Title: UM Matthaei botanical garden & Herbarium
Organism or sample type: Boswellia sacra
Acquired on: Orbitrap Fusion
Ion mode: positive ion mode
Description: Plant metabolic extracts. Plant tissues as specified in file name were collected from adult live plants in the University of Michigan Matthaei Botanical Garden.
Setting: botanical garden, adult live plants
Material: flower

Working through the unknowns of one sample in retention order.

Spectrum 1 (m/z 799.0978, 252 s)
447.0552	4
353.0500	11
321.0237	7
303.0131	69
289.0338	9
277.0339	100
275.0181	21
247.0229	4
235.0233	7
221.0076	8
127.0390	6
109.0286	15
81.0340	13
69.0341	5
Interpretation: Likely formula C35H26O22 ([M+H]+, ion C35H27O22+). Likely class: Tannins. Estimated probability 0.81.
Assigned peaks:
  69.0341: C4H5O+
  81.0340: C5H5O+
  109.0286: C6H5O2+
  235.0233: C11H7O6+
  275.0181: C13H7O7+
  277.0339: C13H9O7+
  289.0338: C14H9O7+
  321.0237: C14H9O9+
  353.0500: C15H13O10+

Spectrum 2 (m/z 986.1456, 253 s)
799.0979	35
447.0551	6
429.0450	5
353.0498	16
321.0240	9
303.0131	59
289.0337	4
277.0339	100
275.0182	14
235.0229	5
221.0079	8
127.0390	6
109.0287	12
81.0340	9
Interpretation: [M+NH4]+ of C42H32O27; a weak lead is COC(=O)CC1C(=O)OC2C3COC(=O)c4cc(O)c(O)c(O)c4-c4c(cc(O)c(O)c4O)C(=O)OC2C(OC(=O)c2cc(O)c(O)c4c2C1C(O)C(=O)O4)C(OC(=O)c1cc(O)c(O)c(O)c1)O3 or something close to it. Estimated probability 0.53.
Candidates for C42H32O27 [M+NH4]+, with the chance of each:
  32% COC(=O)CC1C(=O)OC2C3COC(=O)c4cc(O)c(O)c(O)c4-c4c(cc(O)c(O)c4O)C(=O)OC2C(OC(=O)c2cc(O)c(O)c4c2C1C(O)C(=O)O4)C(OC(=O)c1cc(O)c(O)c(O)c1)O3
  6% C=C1OC(C(=O)O)C(C(=CC(=O)O)C(=O)OC2C3COC(=O)c4cc(O)c(O)c(O)c4-c4c(cc(O)c(O)c4O)C(=O)OC2C(O)C(OC(=O)c2cc(O)c(O)c(O)c2)O3)c2c1cc(O)c(O)c2O
  4% O=COCC1C(=O)OC2C3COC(=O)c4cc(O)c(O)c(O)c4-c4c(cc(O)c(O)c4O)C(=O)COC2C(OC(=O)c2cc(O)c(O)c4c2C1C(O)C(=O)O4)C(OC(=O)c1cc(O)c(O)c(O)c1)O3
  58% something else
Assigned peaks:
  81.0340: C5H5O+
  109.0287: C6H5O2+
  235.0229: C11H7O6+
  275.0182: C13H7O7+
  277.0339: C13H9O7+
  289.0337: C14H9O7+
  321.0240: C14H9O9+
  353.0498: C15H13O10+
  429.0450: C20H13O11+
  447.0551: C20H15O12+
  799.0979: C35H27O22+ (loss of C7H9NO5)

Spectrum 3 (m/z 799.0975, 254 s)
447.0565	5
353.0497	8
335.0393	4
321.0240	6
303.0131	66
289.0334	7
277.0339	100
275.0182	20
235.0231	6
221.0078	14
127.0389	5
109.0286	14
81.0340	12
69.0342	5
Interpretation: Likely formula C35H26O22 ([M+H]+, ion C35H27O22+). Likely class: Tannins. Estimated probability 0.81.
Assigned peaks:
  69.0342: C4H5O+
  81.0340: C5H5O+
  109.0286: C6H5O2+
  235.0231: C11H7O6+
  275.0182: C13H7O7+
  277.0339: C13H9O7+
  289.0334: C14H9O7+
  321.0240: C14H9O9+
  335.0393: C15H11O9+
  353.0497: C15H13O10+
  447.0565: C20H15O12+

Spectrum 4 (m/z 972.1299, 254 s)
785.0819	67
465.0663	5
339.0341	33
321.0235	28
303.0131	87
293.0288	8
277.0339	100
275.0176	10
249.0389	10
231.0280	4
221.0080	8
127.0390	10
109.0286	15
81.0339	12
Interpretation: [M+NH4]+ of C41H30O27; a weak lead is O=C(O)CC1C(=O)Oc2c(O)c(O)cc3c2C1C(O)C(=O)OC1C2COC(=O)c4cc(O)c(O)c(O)c4-c4c(cc(O)c(O)c4O)C(=O)OC1C(OC3=O)C(OC(=O)c1cc(O)c(O)c(O)c1)O2 or something close to it. Estimated probability 0.53.
Candidates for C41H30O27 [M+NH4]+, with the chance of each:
  30% Chebulagic acid, O=C(O)CC1C(=O)OC2C3COC(=O)c4cc(O)c(O)c(O)c4-c4c(cc(O)c(O)c4O)C(=O)OC2C(OC(=O)c2cc(O)c(O)c4c2C1C(O)C(=O)O4)C(OC(=O)c1cc(O)c(O)c(O)c1)O3
  7% O=COCC1C(=O)OC2C3COC(=O)c4cc(O)c(O)c(O)c4-c4c(cc(O)c(O)c4O)C(=O)OC2C(OC(=O)c2cc(O)c(O)c4c2C1C(O)C(=O)O4)C(OC(=O)c1cc(O)c(O)c(O)c1)O3
  7% O=C(O)CC1C(=O)OC2C3COC(=O)c4cc(c(O)c(O)c4O)-c4c(cc(O)c(O)c4O)C(=O)OC2C(OC(=O)c2cc(O)c(O)c4c2C1C(O)C(=O)O4)C(OC(=O)c1cc(O)c(O)c(O)c1)O3
  7% O=C(O)CC1C(=O)OC2C3COC(=O)c4cc(O)c(O)c(O)c4-c4c(cc(O)c(O)c4O)C(=O)OC2C(OC(=O)c2cc(O)c(O)c4c2C1C(C(=O)O)O4)C(OC(=O)c1cc(O)c(O)c(O)c1)O3
  7% O=C(O)CC1C(=O)Oc2c(O)c(O)cc3c2C1C(O)C(=O)OC1C2COC(=O)c4cc(O)c(O)c(O)c4-c4c(cc(O)c(O)c4O)C(=O)OC1C(OC3=O)C(OC(=O)c1cc(O)c(O)c(O)c1)O2
  42% something else
Assigned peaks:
  81.0339: C5H5O+
  109.0286: C6H5O2+
  231.0280: C12H7O5+
  249.0389: C12H9O6+
  275.0176: C13H7O7+
  277.0339: C13H9O7+
  293.0288: C13H9O8+
  321.0235: C14H9O9+
  339.0341: C14H11O10+
  465.0663: C20H17O13+
  785.0819: C34H25O22+ (loss of C7H9NO5)

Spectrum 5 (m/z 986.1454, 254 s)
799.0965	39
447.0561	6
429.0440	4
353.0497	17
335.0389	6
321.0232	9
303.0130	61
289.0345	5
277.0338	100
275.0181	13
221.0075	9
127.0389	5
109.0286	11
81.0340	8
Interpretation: [M+NH4]+ of C42H32O27; a weak lead is COC(=O)CC1C(=O)OC2C3COC(=O)c4cc(O)c(O)c(O)c4-c4c(cc(O)c(O)c4O)C(=O)OC2C(OC(=O)c2cc(O)c(O)c4c2C1C(O)C(=O)O4)C(OC(=O)c1cc(O)c(O)c(O)c1)O3 or something close to it. Likely class: Tannins. Estimated probability 0.53.
Candidates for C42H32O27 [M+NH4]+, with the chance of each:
  32% COC(=O)CC1C(=O)OC2C3COC(=O)c4cc(O)c(O)c(O)c4-c4c(cc(O)c(O)c4O)C(=O)OC2C(OC(=O)c2cc(O)c(O)c4c2C1C(O)C(=O)O4)C(OC(=O)c1cc(O)c(O)c(O)c1)O3
  6% C=C1OC(C(=O)O)C(C(=CC(=O)O)C(=O)OC2C3COC(=O)c4cc(O)c(O)c(O)c4-c4c(cc(O)c(O)c4O)C(=O)OC2C(O)C(OC(=O)c2cc(O)c(O)c(O)c2)O3)c2c1cc(O)c(O)c2O
  4% O=COCC1C(=O)OC2C3COC(=O)c4cc(O)c(O)c(O)c4-c4c(cc(O)c(O)c4O)C(=O)COC2C(OC(=O)c2cc(O)c(O)c4c2C1C(O)C(=O)O4)C(OC(=O)c1cc(O)c(O)c(O)c1)O3
  58% something else
Assigned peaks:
  81.0340: C5H5O+
  109.0286: C6H5O2+
  275.0181: C13H7O7+
  277.0338: C13H9O7+
  289.0345: C14H9O7+
  321.0232: C14H9O9+
  335.0389: C15H11O9+
  353.0497: C15H13O10+
  429.0440: C20H13O11+
  447.0561: C20H15O12+
  799.0965: C35H27O22+ (loss of C7H9NO5)

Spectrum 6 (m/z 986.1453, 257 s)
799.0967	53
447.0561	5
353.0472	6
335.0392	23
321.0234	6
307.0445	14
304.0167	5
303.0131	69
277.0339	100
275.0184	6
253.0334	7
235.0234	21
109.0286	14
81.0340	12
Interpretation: [M+NH4]+ of C42H32O27; a weak lead is COC(=O)CC1C(=O)OC2C3COC(=O)c4cc(O)c(O)c(O)c4-c4c(cc(O)c(O)c4O)C(=O)OC2C(OC(=O)c2cc(O)c(O)c4c2C1C(O)C(=O)O4)C(OC(=O)c1cc(O)c(O)c(O)c1)O3 or something close to it. Likely class: Tannins. Estimated probability 0.53.
Candidates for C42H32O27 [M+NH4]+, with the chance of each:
  32% COC(=O)CC1C(=O)OC2C3COC(=O)c4cc(O)c(O)c(O)c4-c4c(cc(O)c(O)c4O)C(=O)OC2C(OC(=O)c2cc(O)c(O)c4c2C1C(O)C(=O)O4)C(OC(=O)c1cc(O)c(O)c(O)c1)O3
  6% C=C1OC(C(=O)O)C(C(=CC(=O)O)C(=O)OC2C3COC(=O)c4cc(O)c(O)c(O)c4-c4c(cc(O)c(O)c4O)C(=O)OC2C(O)C(OC(=O)c2cc(O)c(O)c(O)c2)O3)c2c1cc(O)c(O)c2O
  4% O=COCC1C(=O)OC2C3COC(=O)c4cc(O)c(O)c(O)c4-c4c(cc(O)c(O)c4O)C(=O)COC2C(OC(=O)c2cc(O)c(O)c4c2C1C(O)C(=O)O4)C(OC(=O)c1cc(O)c(O)c(O)c1)O3
  58% something else
Assigned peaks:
  81.0340: C5H5O+
  109.0286: C6H5O2+
  235.0234: C11H7O6+
  253.0334: C11H9O7+
  275.0184: C13H7O7+
  277.0339: C13H9O7+
  307.0445: C14H11O8+
  321.0234: C14H9O9+
  335.0392: C15H11O9+
  447.0561: C20H15O12+
  799.0967: C35H27O22+ (loss of C7H9NO5)

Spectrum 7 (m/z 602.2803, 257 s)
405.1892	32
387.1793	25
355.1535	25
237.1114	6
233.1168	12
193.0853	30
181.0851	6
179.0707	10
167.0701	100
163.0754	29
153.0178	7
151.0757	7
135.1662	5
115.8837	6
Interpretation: [M+NH4]+ of C28H40O13; a weak lead is COc1cc(CC(CO)C(COC2OC(CO)C(O)C(O)C2O)Cc2cc(OC)c(O)c(OC)c2)cc(OC)c1O or something close to it. Likely class: Lignan glycosides. Estimated probability 0.51.
Candidates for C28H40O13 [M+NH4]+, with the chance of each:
  23% COc1cc(CC(CO)C(COC2OC(CO)C(O)C(O)C2O)Cc2cc(OC)c(O)c(OC)c2)cc(OC)c1O
  4% COCC(Cc1cc(OC)c(O)c(OC)c1)C(COC1OC(CO)C(O)C(O)C1O)Cc1cc(O)c(O)c(OC)c1
  3% COc1cc(CC(CO)C(CO)Cc2cc(OC)c(OC3OC(CO)C(O)C(O)C3O)c(OC)c2)cc(OC)c1O
  70% something else
Assigned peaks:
  151.0757: C9H11O2+
  153.0178: C7H5O4+
  163.0754: C10H11O2+
  167.0701: C9H11O3+
  179.0707: C10H11O3+
  181.0851: C10H13O3+
  193.0853: C11H13O3+
  233.1168: C14H17O3+
  237.1114: C13H17O4+
  405.1892: C22H29O7+ (loss of C6H15NO6)

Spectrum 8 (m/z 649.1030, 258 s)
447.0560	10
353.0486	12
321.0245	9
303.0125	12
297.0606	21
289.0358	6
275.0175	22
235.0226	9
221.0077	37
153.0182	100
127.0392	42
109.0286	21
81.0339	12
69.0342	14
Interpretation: Tentative composition C28H25O18+. Estimated probability 0.84.
Assigned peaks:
  69.0342: C4H5O+
  81.0339: C5H5O+
  109.0286: C6H5O2+
  153.0182: C7H5O4+
  297.0606: C13H13O8+
  321.0245: C14H9O9+
  447.0560: C20H15O12+

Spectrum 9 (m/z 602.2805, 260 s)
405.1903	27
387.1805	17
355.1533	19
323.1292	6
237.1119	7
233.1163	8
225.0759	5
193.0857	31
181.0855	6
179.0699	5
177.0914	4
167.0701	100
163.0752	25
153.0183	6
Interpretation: [M+NH4]+ of C28H40O13; a weak lead is COc1cc(CC(CO)C(COC2OC(CO)C(O)C(O)C2O)Cc2cc(OC)c(O)c(OC)c2)cc(OC)c1O or something close to it. Estimated probability 0.51.
Candidates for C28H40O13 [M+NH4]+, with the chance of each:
  23% COc1cc(CC(CO)C(COC2OC(CO)C(O)C(O)C2O)Cc2cc(OC)c(O)c(OC)c2)cc(OC)c1O
  4% COCC(Cc1cc(OC)c(O)c(OC)c1)C(COC1OC(CO)C(O)C(O)C1O)Cc1cc(O)c(O)c(OC)c1
  3% COc1cc(CC(CO)C(CO)Cc2cc(OC)c(OC3OC(CO)C(O)C(O)C3O)c(OC)c2)cc(OC)c1O
  70% something else
Assigned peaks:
  153.0183: C7H5O4+
  163.0752: C10H11O2+
  167.0701: C9H11O3+
  177.0914: C11H13O2+
  179.0699: C10H11O3+
  181.0855: C10H13O3+
  193.0857: C11H13O3+
  225.0759: C11H13O5+
  233.1163: C14H17O3+
  237.1119: C13H17O4+
  405.1903: C22H29O7+ (loss of C6H15NO6)

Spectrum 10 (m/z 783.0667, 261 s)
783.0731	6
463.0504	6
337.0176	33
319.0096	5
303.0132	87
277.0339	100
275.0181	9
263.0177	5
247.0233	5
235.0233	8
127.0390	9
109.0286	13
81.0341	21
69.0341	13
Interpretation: Likely formula C34H22O22 ([M+H]+, ion C34H23O22+). Likely class: Tannins. Estimated probability 0.72.
Assigned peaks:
  69.0341: C4H5O+
  81.0341: C5H5O+
  109.0286: C6H5O2+
  235.0233: C11H7O6+
  247.0233: C12H7O6+
  263.0177: C12H7O7+
  275.0181: C13H7O7+
  277.0339: C13H9O7+
  463.0504: C20H15O13+
  783.0731: C34H23O22+ precursor

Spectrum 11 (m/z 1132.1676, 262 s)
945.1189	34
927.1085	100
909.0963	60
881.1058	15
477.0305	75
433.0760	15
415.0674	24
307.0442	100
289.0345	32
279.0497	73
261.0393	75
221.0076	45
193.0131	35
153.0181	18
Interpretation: No confident match or formula.

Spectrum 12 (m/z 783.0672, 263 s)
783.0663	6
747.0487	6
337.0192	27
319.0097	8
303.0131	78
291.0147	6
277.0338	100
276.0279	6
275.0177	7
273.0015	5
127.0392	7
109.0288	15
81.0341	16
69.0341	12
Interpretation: Likely formula C34H22O22 ([M+H]+, ion C34H23O22+). Likely class: Tannins. Estimated probability 0.71.
Assigned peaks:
  69.0341: C4H5O+
  81.0341: C5H5O+
  109.0288: C6H5O2+
  275.0177: C13H7O7+
  277.0338: C13H9O7+
  337.0192: C14H9O10+
  747.0487: C34H19O20+ (loss of 2 H2O)
  783.0663: C34H23O22+ precursor

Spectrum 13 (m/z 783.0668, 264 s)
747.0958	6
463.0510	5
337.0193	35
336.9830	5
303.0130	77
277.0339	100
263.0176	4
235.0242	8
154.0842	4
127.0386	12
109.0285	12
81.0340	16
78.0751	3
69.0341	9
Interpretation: Likely formula C34H22O22 ([M+H]+, ion C34H23O22+). Likely class: Tannins. Estimated probability 0.71.
Assigned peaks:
  69.0341: C4H5O+
  81.0340: C5H5O+
  109.0285: C6H5O2+
  235.0242: C11H7O6+
  277.0339: C13H9O7+
  337.0193: C14H9O10+
  463.0510: C20H15O13+

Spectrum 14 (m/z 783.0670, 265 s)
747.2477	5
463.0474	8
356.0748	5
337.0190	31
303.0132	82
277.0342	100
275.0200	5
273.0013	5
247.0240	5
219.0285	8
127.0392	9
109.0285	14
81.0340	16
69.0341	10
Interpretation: Likely formula C34H22O22 ([M+H]+, ion C34H23O22+). Likely class: Tannins. Estimated probability 0.71.
Assigned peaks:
  69.0341: C4H5O+
  81.0340: C5H5O+
  109.0285: C6H5O2+
  219.0285: C11H7O5+
  247.0240: C12H7O6+
  277.0342: C13H9O7+
  337.0190: C14H9O10+

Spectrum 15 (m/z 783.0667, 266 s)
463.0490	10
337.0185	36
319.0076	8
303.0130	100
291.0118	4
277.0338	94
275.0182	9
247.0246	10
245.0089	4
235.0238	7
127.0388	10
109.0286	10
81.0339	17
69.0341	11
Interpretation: Likely formula C34H22O22 ([M+H]+, ion C34H23O22+). Likely class: Tannins. Estimated probability 0.72.
Assigned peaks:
  69.0341: C4H5O+
  81.0339: C5H5O+
  109.0286: C6H5O2+
  235.0238: C11H7O6+
  247.0246: C12H7O6+
  275.0182: C13H7O7+
  277.0338: C13H9O7+
  337.0185: C14H9O10+
  463.0490: C20H15O13+

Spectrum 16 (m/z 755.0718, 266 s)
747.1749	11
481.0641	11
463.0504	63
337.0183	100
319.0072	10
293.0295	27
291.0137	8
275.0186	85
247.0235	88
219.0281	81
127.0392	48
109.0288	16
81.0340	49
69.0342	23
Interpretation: Ranked ion formulas (unconfirmed): C33H23O21+, score 0.87. Top candidate: [M+H]+ of C33H22O21. Assuming C33H23O21+: assigned ions: 463.0504 C20H15O13+, 337.0183 C14H9O10+, 293.0295 C13H9O8+, 291.0137 C13H7O8+, 275.0186 C13H7O7+, 247.0235 C12H7O6+, 219.0281 C11H7O5+, 109.0288 C6H5O2+, 81.0340 C5H5O+, 69.0342 C4H5O+.

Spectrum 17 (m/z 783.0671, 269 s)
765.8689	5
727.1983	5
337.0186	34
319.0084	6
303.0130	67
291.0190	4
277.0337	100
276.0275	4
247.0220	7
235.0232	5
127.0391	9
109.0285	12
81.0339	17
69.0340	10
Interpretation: Likely formula C34H22O22 ([M+H]+, ion C34H23O22+). Likely class: Tannins. Estimated probability 0.71.
Assigned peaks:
  69.0340: C4H5O+
  81.0339: C5H5O+
  109.0285: C6H5O2+
  235.0232: C11H7O6+
  277.0337: C13H9O7+
  337.0186: C14H9O10+

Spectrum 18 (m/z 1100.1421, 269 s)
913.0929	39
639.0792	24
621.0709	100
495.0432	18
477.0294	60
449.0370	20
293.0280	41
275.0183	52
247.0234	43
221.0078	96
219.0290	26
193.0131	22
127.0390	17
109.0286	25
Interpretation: Small ions: 109.0286 C6H5O2+.

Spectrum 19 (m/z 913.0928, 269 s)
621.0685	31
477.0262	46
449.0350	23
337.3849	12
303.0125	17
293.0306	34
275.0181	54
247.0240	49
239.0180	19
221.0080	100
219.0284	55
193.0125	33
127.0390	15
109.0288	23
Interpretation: Tentative composition C39H29O26+. Likely class: Tannins. Estimated probability 0.59.
Assigned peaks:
  109.0288: C6H5O2+
  193.0125: C9H5O5+
  219.0284: C11H7O5+
  239.0180: C10H7O7+
  247.0240: C12H7O6+
  275.0181: C13H7O7+
  449.0350: C19H13O13+
  621.0685: C33H17O13+

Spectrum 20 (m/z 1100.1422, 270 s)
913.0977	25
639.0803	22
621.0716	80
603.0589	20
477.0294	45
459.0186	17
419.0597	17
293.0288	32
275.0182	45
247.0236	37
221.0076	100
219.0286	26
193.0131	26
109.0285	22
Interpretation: Small ions: 109.0285 C6H5O2+.

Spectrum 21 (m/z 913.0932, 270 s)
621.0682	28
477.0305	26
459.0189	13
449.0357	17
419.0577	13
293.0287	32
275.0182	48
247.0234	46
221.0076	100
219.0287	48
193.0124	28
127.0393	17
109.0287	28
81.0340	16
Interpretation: Tentative composition C39H29O26+. Likely class: Tannins. Estimated probability 0.59.
Assigned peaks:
  81.0340: C5H5O+
  109.0287: C6H5O2+
  193.0124: C9H5O5+
  219.0287: C11H7O5+
  247.0234: C12H7O6+
  275.0182: C13H7O7+
  293.0287: C13H9O8+
  449.0357: C19H13O13+
  459.0189: C20H11O13+
  477.0305: C20H13O14+
  621.0682: C33H17O13+

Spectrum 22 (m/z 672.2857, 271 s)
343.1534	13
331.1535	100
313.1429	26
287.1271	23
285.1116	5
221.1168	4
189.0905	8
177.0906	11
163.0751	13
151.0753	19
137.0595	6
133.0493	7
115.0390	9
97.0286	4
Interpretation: [M+NH4]+ of C31H42O15; a weak lead is COc1cc(C2Oc3c(OC)cc(CCCO)cc3C2COC2OC(COC3OCC(O)(CO)C3O)C(O)C(O)C2O)ccc1O or something close to it. Likely class: 2-arylbenzofuran flavonoids. Estimated probability 0.52.
Candidates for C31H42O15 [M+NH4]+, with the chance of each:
  14% COc1cc(C2Oc3c(OC)cc(CCCO)cc3C2COC2OC(COC3OCC(O)(CO)C3O)C(O)C(O)C2O)ccc1O
  4% COc1cc(C2Oc3c(OC)cc(CCCO)cc3C2CO)ccc1OC1OC(COC2OCC(O)(CO)C2O)C(O)C(O)C1O
  82% something else
Assigned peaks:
  97.0286: C5H5O2+
  115.0390: C5H7O3+
  133.0493: C5H9O4+
  137.0595: C8H9O2+
  151.0753: C9H11O2+
  163.0751: C10H11O2+
  177.0906: C11H13O2+
  189.0905: C12H13O2+
  221.1168: C13H17O3+
  285.1116: C17H17O4+
  287.1271: C17H19O4+
  313.1429: C19H21O4+
  331.1535: C19H23O5+
  343.1534: C20H23O5+

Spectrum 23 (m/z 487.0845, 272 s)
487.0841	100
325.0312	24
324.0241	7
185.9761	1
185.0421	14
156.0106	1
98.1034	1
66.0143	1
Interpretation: [M+Na]+ of C21H20O12; a weak lead is Hyperoside, O=c1c(OC2OC(CO)C(O)C(O)C2O)c(-c2ccc(O)c(O)c2)oc2cc(O)cc(O)c12 or something close to it. Likely class: Flavonoids. Estimated probability 0.64.
Candidates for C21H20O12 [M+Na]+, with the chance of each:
  64% Hyperoside, O=c1c(OC2OC(CO)C(O)C(O)C2O)c(-c2ccc(O)c(O)c2)oc2cc(O)cc(O)c12
  8% Isoquercitroside, O=c1c(OC2OC(C(O)CO)C(O)C2O)c(-c2ccc(O)c(O)c2)oc2cc(O)cc(O)c12
  28% something else
Assigned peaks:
  185.0421: C6H10NaO5+
  324.0241: C15H9NaO7+•
  325.0312: C15H10NaO7+ (loss of C6H10O5)
  487.0841: C21H20NaO12+ precursor

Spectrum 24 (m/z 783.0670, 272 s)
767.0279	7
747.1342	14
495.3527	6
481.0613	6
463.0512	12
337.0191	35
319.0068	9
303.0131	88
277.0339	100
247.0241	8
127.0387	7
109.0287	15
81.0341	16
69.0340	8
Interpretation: Likely formula C34H22O22 ([M+H]+, ion C34H23O22+). Likely class: Tannins. Estimated probability 0.70.
Assigned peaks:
  69.0340: C4H5O+
  81.0341: C5H5O+
  109.0287: C6H5O2+
  247.0241: C12H7O6+
  277.0339: C13H9O7+
  337.0191: C14H9O10+
  463.0512: C20H15O13+

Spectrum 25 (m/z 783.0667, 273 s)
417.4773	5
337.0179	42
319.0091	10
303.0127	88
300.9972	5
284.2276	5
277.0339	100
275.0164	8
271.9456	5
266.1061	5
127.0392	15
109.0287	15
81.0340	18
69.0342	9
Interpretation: Likely formula C34H22O22 ([M+H]+, ion C34H23O22+). Estimated probability 0.71.
Assigned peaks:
  69.0342: C4H5O+
  81.0340: C5H5O+
  109.0287: C6H5O2+
  277.0339: C13H9O7+
  337.0179: C14H9O10+

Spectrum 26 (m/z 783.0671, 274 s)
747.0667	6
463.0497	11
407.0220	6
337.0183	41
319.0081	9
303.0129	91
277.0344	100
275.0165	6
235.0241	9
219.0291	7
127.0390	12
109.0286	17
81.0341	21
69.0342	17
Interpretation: Likely formula C34H22O22 ([M+H]+, ion C34H23O22+). Estimated probability 0.72.
Assigned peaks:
  69.0342: C4H5O+
  81.0341: C5H5O+
  109.0286: C6H5O2+
  219.0291: C11H7O5+
  235.0241: C11H7O6+
  277.0344: C13H9O7+
  337.0183: C14H9O10+
  463.0497: C20H15O13+

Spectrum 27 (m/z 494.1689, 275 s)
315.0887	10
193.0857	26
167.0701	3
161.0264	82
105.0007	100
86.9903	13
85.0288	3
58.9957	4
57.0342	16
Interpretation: Ranked ion formulas (unconfirmed): C20H32NO11S+, score 0.90. Top candidate: [M+NH4]+ of C20H28O11S. Assuming C20H32NO11S+: peaks explained: 315.0887 C14H19O6S+, 193.0857 C11H13O3+, 161.0264 C6H9O3S+, 105.0007 C3H5O2S+, 86.9903 C3H3OS+, 57.0342 C3H5O+.

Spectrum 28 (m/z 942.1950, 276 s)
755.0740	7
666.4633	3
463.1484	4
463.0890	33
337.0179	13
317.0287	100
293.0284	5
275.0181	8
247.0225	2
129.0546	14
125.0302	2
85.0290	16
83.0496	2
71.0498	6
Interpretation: Tentative composition C42H40NO24+. This ion alone may not settle the call. Estimated probability 0.69.
Assigned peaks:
  71.0498: C4H7O+
  85.0290: C4H5O2+
  129.0546: C6H9O3+
  275.0181: C13H7O7+
  293.0284: C13H9O8+
  317.0287: C15H9O8+
  337.0179: C14H9O10+
  463.0890: C24H17NO9+•
  755.0740: C33H23O21+ (loss of C9H17NO3)

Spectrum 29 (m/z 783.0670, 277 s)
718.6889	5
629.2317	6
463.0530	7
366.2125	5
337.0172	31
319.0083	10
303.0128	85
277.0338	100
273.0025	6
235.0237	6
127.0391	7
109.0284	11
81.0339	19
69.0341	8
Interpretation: Likely formula C34H22O22 ([M+H]+, ion C34H23O22+). Likely class: Tannins. Estimated probability 0.71.
Assigned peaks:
  69.0341: C4H5O+
  81.0339: C5H5O+
  109.0284: C6H5O2+
  235.0237: C11H7O6+
  277.0338: C13H9O7+
